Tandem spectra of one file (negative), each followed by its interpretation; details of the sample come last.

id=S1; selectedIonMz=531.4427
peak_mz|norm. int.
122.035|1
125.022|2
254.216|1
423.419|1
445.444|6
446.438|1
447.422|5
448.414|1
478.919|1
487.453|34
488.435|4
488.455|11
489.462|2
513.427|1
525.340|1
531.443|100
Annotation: Neutral losses: HNCO to 488.435, CO2 to 487.453. tR 339 s. CE 20.

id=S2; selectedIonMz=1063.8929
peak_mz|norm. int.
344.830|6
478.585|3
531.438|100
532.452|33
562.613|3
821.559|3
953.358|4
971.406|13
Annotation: Ion formula probably C68H119O8-. Some main peaks are unassigned, so the spectrum may be mixed. tR 338 s. CE 20.

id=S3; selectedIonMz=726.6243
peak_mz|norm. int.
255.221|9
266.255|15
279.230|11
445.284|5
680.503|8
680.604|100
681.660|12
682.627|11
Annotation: Composition C43H84NO7-; not identified further. This scan alone may not settle the call. Some main peaks are unassigned, so the spectrum may be mixed. tR 341 s. CE 20.

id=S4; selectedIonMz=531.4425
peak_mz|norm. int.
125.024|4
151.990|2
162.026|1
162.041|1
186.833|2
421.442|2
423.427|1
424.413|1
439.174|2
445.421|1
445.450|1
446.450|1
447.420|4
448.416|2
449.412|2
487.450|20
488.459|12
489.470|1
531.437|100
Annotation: Ion C34H59O4-, likely [M-H]- of C34H60O4; structure open. tR 341 s. CE 20.
Peak formulas, by exact mass: 125.024 = C6H5O3- | 447.420 = C30H55O2- loss of C4H4O2 | 449.412 = C33H53- loss of CH6O4 | 487.450 = C33H59O2- loss of CO2 | 531.437 = C34H59O4- (precursor)
Candidates for C34H60O4 [M-H]-, with the chance of each: CCCCCCCCCCCCCCCCCCCCCCCCCCCC(=O)c1c(O)cc(O)cc1O (in silico), p=0.11 | something else, p=0.89

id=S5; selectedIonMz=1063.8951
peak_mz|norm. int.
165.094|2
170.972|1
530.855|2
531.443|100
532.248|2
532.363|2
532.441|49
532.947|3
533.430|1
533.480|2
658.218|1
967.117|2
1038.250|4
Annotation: Ion formula probably C68H119O8-. This ion alone may not settle the call. Some main peaks are unassigned, so the spectrum may be mixed. tR 334 s. CE 20.

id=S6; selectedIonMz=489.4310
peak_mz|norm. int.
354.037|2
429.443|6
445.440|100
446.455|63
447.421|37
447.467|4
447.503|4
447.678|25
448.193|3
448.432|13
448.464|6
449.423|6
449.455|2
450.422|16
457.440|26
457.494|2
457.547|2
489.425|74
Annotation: Neutral losses: C2H2O to 447.421, CO2 to 445.440. tR 334 s. CE 20.

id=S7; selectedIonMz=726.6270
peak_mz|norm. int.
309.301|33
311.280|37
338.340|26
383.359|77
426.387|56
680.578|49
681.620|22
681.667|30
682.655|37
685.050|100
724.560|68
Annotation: Ion formula probably C43H84NO7-. This scan alone may not settle the call. Some main peaks are unassigned, so the spectrum may be mixed. tR 342 s. CE 20.

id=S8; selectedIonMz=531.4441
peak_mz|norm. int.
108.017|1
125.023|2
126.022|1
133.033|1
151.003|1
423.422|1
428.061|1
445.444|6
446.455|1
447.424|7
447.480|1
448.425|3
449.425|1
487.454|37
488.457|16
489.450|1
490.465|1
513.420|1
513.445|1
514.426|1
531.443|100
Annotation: Neutral losses: CO2 to 487.454, C3H2O3 to 445.444. tR 332 s. CE 20.

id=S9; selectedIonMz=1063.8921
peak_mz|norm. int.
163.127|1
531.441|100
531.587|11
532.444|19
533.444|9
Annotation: Ion formula probably C68H119O8-. Some main peaks are unassigned, so the spectrum may be mixed. tR 336 s. CE 20.

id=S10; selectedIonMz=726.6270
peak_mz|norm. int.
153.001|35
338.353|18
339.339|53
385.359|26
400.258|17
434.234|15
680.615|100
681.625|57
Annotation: Ion formula probably C43H84NO7-. tR 342 s. CE 20.

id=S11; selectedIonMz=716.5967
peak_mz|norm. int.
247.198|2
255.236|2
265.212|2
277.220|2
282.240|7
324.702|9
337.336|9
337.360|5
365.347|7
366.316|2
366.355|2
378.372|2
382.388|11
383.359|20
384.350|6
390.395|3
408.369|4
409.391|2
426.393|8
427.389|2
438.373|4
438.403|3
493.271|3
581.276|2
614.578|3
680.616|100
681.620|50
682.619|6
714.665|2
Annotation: Ion C42H83ClNO5-, likely [M+Cl]- of C42H83NO5; structure open. This scan alone may not settle the call. tR 342 s. CE 20.
Peak formulas, by exact mass: 384.350 = C23H46NO3- | 426.393 = C26H52NO3- | 680.616 = C42H82NO5- loss of HCl

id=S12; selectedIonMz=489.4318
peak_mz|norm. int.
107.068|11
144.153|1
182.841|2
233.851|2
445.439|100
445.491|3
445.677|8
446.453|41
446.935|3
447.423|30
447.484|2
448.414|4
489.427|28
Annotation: Neutral losses: C2H2O to 447.423, CO2 to 445.439. tR 331 s. CE 20.

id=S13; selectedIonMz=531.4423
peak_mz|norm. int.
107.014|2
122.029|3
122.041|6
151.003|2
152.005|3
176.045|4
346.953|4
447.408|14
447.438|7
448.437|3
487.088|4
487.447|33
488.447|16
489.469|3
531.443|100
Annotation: Ion formula probably C34H59O4-. tR 342 s. CE 20.

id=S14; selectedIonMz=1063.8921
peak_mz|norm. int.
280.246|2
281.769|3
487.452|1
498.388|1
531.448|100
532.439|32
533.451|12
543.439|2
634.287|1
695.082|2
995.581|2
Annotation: Ion formula probably C68H119O8-. Some main peaks are unassigned, so the spectrum may be mixed. tR 336 s. CE 20.

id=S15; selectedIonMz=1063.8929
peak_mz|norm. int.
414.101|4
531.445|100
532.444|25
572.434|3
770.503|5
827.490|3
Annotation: Ion formula probably C68H119O8-. Some main peaks are unassigned, so the spectrum may be mixed. tR 337 s. CE 20.

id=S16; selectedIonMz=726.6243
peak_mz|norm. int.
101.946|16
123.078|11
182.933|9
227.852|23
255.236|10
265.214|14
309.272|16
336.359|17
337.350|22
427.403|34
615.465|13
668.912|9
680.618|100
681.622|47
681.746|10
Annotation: Composition C43H84NO7-; not identified further. tR 340 s. CE 20.

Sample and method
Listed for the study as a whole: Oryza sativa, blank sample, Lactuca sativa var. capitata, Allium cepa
MS platform: Waters Xevo G2 Q-Tof
Sample metadata: organism: Glehnia littoralis; tissue: flower bud, flower
Study: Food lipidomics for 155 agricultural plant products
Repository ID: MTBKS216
